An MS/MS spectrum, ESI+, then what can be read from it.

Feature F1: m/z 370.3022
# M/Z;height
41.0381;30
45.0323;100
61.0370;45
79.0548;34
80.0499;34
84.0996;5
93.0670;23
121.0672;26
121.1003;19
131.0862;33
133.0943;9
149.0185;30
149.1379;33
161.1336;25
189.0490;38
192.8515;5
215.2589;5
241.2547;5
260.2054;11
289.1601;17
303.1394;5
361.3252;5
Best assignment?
Fragments with one fitting formula: 149.1379 C5H17N4O+, 80.0499 C5H6N+, 79.0548 C6H7+, 45.0323 C2H5O+, 41.0381 C3H5+. RT 14.6 min. Collision energy 20.

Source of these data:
Sample origin: Homo sapiens
Instrument: Bruker TIMS tof MS
Extract: untreated raw urine
Material: urine
Sample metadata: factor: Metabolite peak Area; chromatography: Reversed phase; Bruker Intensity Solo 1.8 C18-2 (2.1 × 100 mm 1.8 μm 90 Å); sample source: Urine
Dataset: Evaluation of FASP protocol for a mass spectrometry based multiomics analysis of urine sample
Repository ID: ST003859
